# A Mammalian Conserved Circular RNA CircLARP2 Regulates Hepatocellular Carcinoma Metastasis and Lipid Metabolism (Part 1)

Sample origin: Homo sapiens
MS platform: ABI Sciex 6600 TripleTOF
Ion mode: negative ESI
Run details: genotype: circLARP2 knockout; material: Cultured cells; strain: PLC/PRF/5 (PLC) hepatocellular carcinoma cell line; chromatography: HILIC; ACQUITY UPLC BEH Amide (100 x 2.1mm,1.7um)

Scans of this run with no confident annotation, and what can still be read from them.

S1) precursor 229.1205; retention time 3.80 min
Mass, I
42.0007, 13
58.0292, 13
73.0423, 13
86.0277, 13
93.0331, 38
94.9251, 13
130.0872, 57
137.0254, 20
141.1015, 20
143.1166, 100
Best ion formula, uncertain: C10H17N2O4-.

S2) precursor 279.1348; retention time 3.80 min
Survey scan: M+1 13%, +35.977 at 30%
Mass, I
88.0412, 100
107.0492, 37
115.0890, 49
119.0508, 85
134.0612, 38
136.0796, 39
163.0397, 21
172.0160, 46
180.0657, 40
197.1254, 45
Tentatively Val-Tyr, CC(C)C(N)C(=O)NC(Cc1ccc(O)cc1)C(=O)O or a related isomer (C14H20N2O4, [M-H]-). Likely class: Carboxylic acids and derivatives.
Chance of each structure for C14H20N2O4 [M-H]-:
- Val-Tyr, CC(C)C(N)C(=O)NC(Cc1ccc(O)cc1)C(=O)O, p=0.09
- CC(N)C(C)C(=O)NC(Cc1ccc(O)cc1)C(=O)O, p=0.04
- 2-(5-aminopentanoylamino)-3-(4-hydroxyphenyl)propanoic acid, NCCCCC(=O)NC(Cc1ccc(O)cc1)C(=O)O, p=0.03
- none of these, p=0.84
Assigned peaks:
- 180.0657: C9H10NO3- (loss of C5H9NO)
- 163.0397: C9H7O3-
- 134.0612: C8H8NO-
- 119.0508: C8H7O-
- 115.0890: C5H11N2O-
- 107.0492: C7H7O-
- 88.0412: C3H6NO2-

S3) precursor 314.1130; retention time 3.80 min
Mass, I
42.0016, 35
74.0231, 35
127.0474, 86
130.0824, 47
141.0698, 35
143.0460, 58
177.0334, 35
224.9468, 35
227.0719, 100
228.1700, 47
No formula scored well. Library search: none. The spectrum may be mixed.

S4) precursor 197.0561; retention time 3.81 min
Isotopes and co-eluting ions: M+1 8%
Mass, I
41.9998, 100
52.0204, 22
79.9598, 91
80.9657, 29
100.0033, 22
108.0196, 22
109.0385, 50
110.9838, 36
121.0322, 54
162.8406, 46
Composition C8H9N2O4-; not identified further. A better scan would help confirm this. Much of the strong signal is not assigned to this ion.

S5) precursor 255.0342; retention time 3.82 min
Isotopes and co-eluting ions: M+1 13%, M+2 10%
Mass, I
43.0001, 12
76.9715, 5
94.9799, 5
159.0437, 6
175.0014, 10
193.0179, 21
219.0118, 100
Precursor loses 2 H2O to 219.0118. Tentative formulas, best first: C11H11O5S- (score 0.52, explains 58%). Top candidate: [M-H]- of C11H12O5S. If C11H11O5S-: assigned ions: 219.0118 C11H7O3S-, 159.0437 C10H7O2-, 94.9799 CH3O3S-, 76.9715 CHO2S-. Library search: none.

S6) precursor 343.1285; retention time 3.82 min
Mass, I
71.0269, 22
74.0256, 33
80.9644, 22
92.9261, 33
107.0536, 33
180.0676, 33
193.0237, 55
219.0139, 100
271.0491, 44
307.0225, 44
Composition C18H19N2O5-; not identified further. A better scan would help confirm this. Much of the strong signal is not assigned to this ion.

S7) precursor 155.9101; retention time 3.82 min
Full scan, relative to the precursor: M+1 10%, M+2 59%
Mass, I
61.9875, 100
Reads as inorganic or metal-containing ion.

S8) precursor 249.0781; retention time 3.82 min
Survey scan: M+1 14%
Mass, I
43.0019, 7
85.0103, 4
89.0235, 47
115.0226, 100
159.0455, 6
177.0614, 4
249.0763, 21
Low-mass fragments fit 89.0235 C3H5O3-. Tentative formulas, best first: C10H17O5S- (score 0.09, explains 65%). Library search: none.

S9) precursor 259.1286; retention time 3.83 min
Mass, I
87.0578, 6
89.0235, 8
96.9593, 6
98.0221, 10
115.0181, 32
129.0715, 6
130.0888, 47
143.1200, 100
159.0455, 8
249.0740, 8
Ion C11H19N2O5-, likely [M-H]- of C11H20N2O5; structure open. A better scan would help confirm this.
Assigned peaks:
- 159.0455: C10H7O2-
- 143.1200: C7H15N2O-
- 129.0715: C10H9-
- 89.0235: C3H5O3-
- 87.0578: C3H7N2O-

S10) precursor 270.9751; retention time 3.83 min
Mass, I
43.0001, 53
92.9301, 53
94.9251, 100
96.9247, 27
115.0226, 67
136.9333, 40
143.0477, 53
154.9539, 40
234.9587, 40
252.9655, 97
Precursor loses H2O to 252.9655. No formula scored well. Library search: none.

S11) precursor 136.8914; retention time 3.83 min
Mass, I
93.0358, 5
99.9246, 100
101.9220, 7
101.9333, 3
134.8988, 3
Reads as inorganic or metal-containing ion.

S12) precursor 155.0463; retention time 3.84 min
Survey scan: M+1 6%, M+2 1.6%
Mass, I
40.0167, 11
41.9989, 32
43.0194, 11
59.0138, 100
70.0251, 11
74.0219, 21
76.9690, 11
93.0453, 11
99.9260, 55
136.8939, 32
Composition C6H7N2O3-; not identified further. Much of the strong signal is not assigned to this ion.

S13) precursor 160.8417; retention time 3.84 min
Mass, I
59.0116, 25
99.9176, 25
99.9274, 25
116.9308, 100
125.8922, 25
Reads as inorganic or metal-containing ion.

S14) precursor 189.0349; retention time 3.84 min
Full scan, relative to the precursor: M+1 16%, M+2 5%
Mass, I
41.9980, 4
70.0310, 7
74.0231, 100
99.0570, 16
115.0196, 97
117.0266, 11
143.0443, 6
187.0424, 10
Low-mass fragments fit 99.0570 C4H7N2O-, 70.0310 C3H4NO-. No formula scored well. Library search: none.

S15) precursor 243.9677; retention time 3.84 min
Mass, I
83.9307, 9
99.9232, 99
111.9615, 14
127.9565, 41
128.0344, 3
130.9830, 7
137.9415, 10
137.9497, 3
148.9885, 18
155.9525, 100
Reads as inorganic or metal-containing ion.
